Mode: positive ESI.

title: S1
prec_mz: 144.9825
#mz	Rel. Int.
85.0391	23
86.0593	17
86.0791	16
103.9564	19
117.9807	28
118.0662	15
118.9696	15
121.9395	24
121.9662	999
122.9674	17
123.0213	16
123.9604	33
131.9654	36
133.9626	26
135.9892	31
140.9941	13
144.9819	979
Likely inorganic or metal-containing ion. Confidence 0.80. tR 14.1 min.

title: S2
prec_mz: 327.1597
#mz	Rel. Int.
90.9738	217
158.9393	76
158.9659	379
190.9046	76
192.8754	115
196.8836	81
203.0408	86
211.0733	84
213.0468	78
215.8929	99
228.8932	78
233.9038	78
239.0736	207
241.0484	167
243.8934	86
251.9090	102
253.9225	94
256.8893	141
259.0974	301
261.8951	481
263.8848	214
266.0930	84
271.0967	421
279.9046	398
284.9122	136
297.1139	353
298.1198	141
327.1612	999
Tentative composition C20H23O4+. A better scan would help confirm this. tR 13.5 min.

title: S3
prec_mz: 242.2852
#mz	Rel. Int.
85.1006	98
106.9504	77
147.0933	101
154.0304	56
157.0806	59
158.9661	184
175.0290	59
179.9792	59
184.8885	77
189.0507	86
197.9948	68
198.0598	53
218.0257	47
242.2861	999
Ion formula C16H36N+; adduct and structure open. A better scan would help confirm this. tR 14.4 min.

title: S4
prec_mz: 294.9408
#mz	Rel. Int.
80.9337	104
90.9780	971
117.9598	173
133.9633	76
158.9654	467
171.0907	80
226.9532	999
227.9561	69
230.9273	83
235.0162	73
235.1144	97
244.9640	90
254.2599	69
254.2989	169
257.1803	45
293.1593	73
Likely inorganic or metal-containing ion. Confidence 0.80. tR 14.4 min.

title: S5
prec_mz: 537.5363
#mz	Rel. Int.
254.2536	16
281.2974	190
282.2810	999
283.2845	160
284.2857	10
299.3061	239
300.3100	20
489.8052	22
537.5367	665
[M+H]+ of C34H68N2O2; a weak lead is N-[2-(hexadecanoylamino)ethyl]hexadecanamide, CCCCCCCCCCCCCCCC(=O)NCCNC(=O)CCCCCCCCCCCCCCC or something close to it. Class: Fatty Acyls. Confidence 0.68. tR 14.2 min.
Fragment ions: 537.5367 = C34H69N2O2+ precursor | 299.3061 = C18H39N2O+ | 282.2810 = C18H36NO+ | 281.2974 = C18H37N2+
Structure candidates for C34H68N2O2 [M+H]+, most likely first: 0.68 N-[2-(hexadecanoylamino)ethyl]hexadecanamide, CCCCCCCCCCCCCCCC(=O)NCCNC(=O)CCCCCCCCCCCCCCC | 0.32 none of these

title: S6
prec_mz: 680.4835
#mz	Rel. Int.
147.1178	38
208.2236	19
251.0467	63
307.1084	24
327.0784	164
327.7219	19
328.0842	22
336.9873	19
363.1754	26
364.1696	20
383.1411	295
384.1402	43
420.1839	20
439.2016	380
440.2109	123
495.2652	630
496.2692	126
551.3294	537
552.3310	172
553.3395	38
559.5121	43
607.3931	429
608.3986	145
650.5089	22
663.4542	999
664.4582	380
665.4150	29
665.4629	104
[M+NH4]+ of C42H63O4P, probably Tris(2,4-di-tert-butylphenyl)phosphate, CC(C)(C)c1ccc(OP(=O)(Oc2ccc(C(C)(C)C)cc2C(C)(C)C)Oc2ccc(C(C)(C)C)cc2C(C)(C)C)c(C(C)(C)C)c1. Class: Organic phosphoric acids and derivatives. Confidence 0.83. tR 14.3 min.
Fragment ions: 663.4542 = C42H64O4P+ | 607.3931 = C38H56O4P+ | 551.3294 = C34H48O4P+ | 495.2652 = C30H40O4P+ | 439.2016 = C26H32O4P+ | 384.1402 = C21H23NO4P+ | 383.1411 = C22H24O4P+ | 251.0467 = C12H12O4P+
Structure candidates for C42H63O4P [M+NH4]+, most likely first: 0.83 Tris(2,4-di-tert-butylphenyl)phosphate, CC(C)(C)c1ccc(OP(=O)(Oc2ccc(C(C)(C)C)cc2C(C)(C)C)Oc2ccc(C(C)(C)C)cc2C(C)(C)C)c(C(C)(C)C)c1 | 0.17 none of these

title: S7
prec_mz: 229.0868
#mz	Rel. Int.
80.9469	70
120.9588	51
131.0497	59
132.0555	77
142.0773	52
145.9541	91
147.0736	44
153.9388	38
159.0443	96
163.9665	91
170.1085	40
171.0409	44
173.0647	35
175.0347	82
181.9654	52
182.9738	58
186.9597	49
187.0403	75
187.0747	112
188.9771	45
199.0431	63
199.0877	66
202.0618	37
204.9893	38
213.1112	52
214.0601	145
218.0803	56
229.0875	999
Tentative composition C14H13O3+. tR 13.5 min.

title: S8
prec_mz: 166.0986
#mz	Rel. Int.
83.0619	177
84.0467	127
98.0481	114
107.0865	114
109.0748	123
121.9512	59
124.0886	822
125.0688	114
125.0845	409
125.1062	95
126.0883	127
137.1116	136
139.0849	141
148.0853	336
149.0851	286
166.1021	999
Mass differences fit C2H2O to 124.0886. Small ions: 107.0865 C8H11+, 83.0619 C4H7N2+. tR 14.2 min.

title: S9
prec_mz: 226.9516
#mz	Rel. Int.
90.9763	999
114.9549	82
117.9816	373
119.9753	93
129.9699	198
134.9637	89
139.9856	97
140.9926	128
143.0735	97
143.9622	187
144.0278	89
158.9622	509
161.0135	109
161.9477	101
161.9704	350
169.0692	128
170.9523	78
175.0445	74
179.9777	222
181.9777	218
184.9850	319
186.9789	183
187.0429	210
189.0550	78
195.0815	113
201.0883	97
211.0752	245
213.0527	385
Likely inorganic or metal-containing ion. A better scan would help confirm this. Confidence 0.78. tR 13.9 min.

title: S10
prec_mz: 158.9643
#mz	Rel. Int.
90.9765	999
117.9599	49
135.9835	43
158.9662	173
Likely inorganic or metal-containing ion. Confidence 0.80. tR 14.2 min.

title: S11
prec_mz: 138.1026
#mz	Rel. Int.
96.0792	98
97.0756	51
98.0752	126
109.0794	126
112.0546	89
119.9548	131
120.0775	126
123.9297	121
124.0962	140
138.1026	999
Ion formula C7H12N3+; adduct and structure open. A better scan would help confirm this. tR 13.6 min.

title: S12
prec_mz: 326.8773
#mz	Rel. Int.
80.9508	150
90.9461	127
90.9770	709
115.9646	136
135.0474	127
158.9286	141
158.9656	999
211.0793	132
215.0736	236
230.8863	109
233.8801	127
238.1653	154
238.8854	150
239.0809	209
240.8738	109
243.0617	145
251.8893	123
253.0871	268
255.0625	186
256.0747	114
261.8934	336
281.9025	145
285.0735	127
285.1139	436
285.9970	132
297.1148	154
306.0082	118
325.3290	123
Probably not a sample metabolite as such: salt cluster ion, C2H4O4Cl2F3Na3K+. A better scan would help confirm this. Confidence 0.95. tR 14.0 min.

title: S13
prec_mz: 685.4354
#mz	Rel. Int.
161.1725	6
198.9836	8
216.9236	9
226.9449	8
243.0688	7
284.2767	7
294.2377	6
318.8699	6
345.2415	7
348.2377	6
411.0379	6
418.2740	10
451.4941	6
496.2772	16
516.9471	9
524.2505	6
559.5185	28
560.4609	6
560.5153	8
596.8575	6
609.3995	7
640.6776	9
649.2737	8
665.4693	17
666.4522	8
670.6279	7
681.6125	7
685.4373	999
Tentative composition C42H63NaO4P+. Another ion of the same compound would help confirm this. tR 14.3 min.

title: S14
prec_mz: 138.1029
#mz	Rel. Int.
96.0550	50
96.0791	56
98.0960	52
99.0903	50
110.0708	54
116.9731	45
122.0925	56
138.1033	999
Likely formula C7H11N3 ([M+H]+, ion C7H12N3+). tR 14.1 min.

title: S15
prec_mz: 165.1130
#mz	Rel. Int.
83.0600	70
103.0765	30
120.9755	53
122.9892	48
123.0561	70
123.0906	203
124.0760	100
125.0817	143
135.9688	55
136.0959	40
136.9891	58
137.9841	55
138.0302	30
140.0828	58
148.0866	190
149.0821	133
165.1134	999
Likely formula C8H12N4 ([M+H]+, ion C8H13N4+). Confidence 0.81. tR 14.1 min.
Fragment ions: 165.1134 = C8H13N4+ precursor | 149.0821 = C7H9N4+ | 148.0866 = C8H10N3+ | 125.0817 = C5H9N4+ | 123.0906 = C7H11N2+ | 83.0600 = C4H7N2+
Structure candidates for C8H12N4 [M+H]+, most likely first: 0.05 5,6,7,8-tetrahydroquinazoline-2,4-diamine, Nc1nc(N)c2c(n1)CCCC2 | 0.05 2-N-cyclopropyl-6-methylpyrimidine-2,4-diamine, Cc1cc(N)nc(NC2CC2)n1 | 0.90 none of these

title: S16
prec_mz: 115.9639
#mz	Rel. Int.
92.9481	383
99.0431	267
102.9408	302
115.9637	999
Likely inorganic or metal-containing ion. Confidence 0.80. tR 13.6 min.

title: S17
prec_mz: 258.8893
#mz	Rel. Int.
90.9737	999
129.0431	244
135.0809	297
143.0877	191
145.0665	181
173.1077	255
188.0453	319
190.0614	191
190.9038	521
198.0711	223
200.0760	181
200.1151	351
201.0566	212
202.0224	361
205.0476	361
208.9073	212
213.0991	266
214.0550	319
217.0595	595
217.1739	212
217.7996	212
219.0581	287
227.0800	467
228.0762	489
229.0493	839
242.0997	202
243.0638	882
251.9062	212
Probably not a sample metabolite as such: salt cluster ion, CH5O4Cl2Na3K+. A better scan would help confirm this. Confidence 0.94. tR 14.0 min.

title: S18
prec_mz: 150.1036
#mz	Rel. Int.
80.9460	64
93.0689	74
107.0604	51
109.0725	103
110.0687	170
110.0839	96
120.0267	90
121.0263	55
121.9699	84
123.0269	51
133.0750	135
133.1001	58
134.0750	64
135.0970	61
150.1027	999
Tentative composition C8H12N3+. A better scan would help confirm this. tR 13.9 min.

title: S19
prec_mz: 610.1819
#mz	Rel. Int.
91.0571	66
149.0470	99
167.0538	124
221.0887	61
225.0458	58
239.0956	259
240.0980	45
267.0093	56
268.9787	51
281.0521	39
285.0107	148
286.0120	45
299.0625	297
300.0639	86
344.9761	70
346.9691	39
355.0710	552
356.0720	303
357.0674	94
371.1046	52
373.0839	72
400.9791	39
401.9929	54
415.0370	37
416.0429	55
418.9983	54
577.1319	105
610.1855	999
Likely siloxane background ion. Confidence 0.95. tR 14.1 min.

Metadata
Organism or sample type: Citrus sinensis
Instrument: maXis 4G
Preparation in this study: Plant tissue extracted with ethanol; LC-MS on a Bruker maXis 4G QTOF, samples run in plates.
Strain: Hamlin
Genotype: rootstock: Swingle
Hlb disease rating: 3
Material: Roots
Dataset: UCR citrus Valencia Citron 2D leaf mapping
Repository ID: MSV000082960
